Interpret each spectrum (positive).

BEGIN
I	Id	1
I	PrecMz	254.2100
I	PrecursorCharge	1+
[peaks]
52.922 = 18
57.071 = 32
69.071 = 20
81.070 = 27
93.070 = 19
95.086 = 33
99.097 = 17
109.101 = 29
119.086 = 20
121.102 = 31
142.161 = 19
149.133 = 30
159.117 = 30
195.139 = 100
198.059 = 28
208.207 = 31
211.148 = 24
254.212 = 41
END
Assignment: Small ions: 149.133 C11H17+, 109.101 C8H13+, 95.086 C7H11+, 93.070 C7H9+, 81.070 C6H9+, 57.071 C4H9+. No confident formula. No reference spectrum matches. Eluted at 5.0 min.

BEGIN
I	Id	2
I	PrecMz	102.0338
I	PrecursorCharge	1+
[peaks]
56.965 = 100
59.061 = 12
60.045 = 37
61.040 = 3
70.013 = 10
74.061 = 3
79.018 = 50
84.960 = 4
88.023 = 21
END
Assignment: No confident formula. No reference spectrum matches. Eluted at 5.5 min.

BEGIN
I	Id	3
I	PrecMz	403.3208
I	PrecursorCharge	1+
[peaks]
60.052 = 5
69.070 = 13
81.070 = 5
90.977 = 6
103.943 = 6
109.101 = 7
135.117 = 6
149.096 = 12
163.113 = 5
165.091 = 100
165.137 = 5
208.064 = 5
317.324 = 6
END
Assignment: Ion formula probably C26H43O3+. Confidence 0.84. Eluted at 7.3 min.
Assigned peaks: 69.070 = C5H9+; 81.070 = C6H9+; 109.101 = C8H13+; 135.117 = C10H15+; 149.096 = C10H13O+; 165.091 = C10H13O2+
Chance of each structure for C26H42O3 [M+H]+: 0.10 Cc1c(C)c2c(c(C)c1OC(=O)C(C)(C)C)CCC(C)(CCCC(C)C(C)C)O2; 0.90 other

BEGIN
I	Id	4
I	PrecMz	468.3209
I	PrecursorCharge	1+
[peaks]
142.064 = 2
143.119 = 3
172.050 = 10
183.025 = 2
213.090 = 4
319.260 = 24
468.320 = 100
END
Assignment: Small ions: 172.050 C9H6N3O+, 143.119 C7H15N2O+. No confident formula. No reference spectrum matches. Eluted at 8.2 min.

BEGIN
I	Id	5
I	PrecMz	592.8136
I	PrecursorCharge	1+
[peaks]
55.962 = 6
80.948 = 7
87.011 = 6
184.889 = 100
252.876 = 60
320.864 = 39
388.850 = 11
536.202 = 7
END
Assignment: Likely inorganic or metal-containing ion. Confidence 0.80. Eluted at 9.1 min.

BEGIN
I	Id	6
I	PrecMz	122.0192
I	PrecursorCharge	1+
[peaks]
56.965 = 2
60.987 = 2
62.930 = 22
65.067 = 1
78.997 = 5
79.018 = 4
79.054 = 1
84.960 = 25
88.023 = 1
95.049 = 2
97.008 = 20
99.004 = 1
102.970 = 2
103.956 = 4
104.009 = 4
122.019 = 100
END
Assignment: Precursor loses H2O to 104.009. No confident formula. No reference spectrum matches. Eluted at 12.4 min.

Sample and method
Species: Rattus norvegicus
Acquired on: Q Exactive
Preparation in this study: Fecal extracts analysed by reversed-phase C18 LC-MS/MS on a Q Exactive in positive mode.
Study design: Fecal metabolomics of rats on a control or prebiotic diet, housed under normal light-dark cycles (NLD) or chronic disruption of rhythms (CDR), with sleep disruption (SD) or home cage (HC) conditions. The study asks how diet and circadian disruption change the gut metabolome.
Setting: chronic disruption of rhythms
Treatment: prebiotic diet
Material: feces
Project: ONR Primary - Rat - fecal
Keywords: ONR, Stool, metabolomics, sleep, GNPS
Accession: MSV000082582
